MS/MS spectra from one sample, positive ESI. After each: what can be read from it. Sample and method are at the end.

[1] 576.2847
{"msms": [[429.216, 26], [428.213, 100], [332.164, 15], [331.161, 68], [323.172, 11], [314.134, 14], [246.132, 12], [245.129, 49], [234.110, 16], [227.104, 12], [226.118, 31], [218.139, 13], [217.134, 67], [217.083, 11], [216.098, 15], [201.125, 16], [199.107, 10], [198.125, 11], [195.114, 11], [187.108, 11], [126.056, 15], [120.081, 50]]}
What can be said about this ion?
Tentative composition C27H39N6O8+. What was isolated is the M+1 isotope of that ion. RT = 149 s

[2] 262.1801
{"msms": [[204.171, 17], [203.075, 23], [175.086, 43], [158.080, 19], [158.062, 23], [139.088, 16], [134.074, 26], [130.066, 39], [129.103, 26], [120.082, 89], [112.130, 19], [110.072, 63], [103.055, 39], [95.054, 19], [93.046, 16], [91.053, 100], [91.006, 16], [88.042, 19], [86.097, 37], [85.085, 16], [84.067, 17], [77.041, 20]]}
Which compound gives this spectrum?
C16H24NO2+; most likely C16H23NO2 as [M+H]+. No structure assigned. Some main peaks are unassigned, so the spectrum may be mixed. RT = 111 s

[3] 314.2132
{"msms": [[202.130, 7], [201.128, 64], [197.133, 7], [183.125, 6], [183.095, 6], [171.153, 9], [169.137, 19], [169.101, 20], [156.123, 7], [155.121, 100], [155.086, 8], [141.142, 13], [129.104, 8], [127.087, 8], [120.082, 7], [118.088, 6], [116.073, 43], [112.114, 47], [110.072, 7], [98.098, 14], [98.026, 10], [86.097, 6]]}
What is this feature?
Tentative composition C20H28NO2+. Some main peaks are unassigned, so the spectrum may be mixed. RT = 183 s

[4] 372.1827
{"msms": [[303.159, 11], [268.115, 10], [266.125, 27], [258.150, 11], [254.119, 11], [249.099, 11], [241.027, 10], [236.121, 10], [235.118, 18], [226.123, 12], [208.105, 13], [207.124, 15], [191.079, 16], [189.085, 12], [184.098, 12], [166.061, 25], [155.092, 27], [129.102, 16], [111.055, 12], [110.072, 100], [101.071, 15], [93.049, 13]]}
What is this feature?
Losses from the precursor: C6H10O4 to 226.123. By mass alone: 101.071 C4H9N2O+. No confident formula. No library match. RT = 125 s

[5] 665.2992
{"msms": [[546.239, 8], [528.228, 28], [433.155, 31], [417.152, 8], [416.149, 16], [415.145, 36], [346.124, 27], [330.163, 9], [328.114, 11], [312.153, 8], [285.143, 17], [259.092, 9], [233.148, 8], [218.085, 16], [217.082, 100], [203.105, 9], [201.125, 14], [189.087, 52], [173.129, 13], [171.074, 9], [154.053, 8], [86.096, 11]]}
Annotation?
C26H45N6O14+; most likely C26H44N6O14 as [M+H]+. No structure assigned. RT = 124 s

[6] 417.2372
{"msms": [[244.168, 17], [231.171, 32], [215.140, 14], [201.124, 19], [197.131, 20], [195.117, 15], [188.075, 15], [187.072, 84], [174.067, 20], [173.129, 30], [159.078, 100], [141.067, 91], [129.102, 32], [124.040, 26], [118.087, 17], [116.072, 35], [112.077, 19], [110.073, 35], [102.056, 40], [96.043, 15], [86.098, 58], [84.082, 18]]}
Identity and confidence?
C18H33N4O7+; most likely C18H32N4O7 as [M+H]+. No structure assigned. RT = 168 s

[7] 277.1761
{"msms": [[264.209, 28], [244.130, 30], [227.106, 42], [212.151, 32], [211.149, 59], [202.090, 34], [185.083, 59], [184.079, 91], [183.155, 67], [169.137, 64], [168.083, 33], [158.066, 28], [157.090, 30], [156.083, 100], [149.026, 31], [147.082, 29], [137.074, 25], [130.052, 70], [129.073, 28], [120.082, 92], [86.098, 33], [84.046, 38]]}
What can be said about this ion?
By mass alone: 86.098 C5H12N+. Possible markers: 86.098 (leucine or isoleucine immonium). No confident formula. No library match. RT = 180 s

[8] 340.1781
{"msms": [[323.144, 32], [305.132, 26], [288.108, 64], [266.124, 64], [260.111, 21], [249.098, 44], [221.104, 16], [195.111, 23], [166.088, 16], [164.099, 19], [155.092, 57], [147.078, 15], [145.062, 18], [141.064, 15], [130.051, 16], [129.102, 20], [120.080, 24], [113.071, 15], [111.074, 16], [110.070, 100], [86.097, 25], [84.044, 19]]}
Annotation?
Reads as metal adduct ion. RT = 117 s

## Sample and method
Source given for the study: environmental samples
MS platform: maXis
Preparation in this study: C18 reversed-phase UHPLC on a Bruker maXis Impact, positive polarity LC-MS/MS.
Setting: cave
Material: bacterial isolate
Data set: Cave Bacteria Metabolic Profiling
Tags: Cave Bacteria
MassIVE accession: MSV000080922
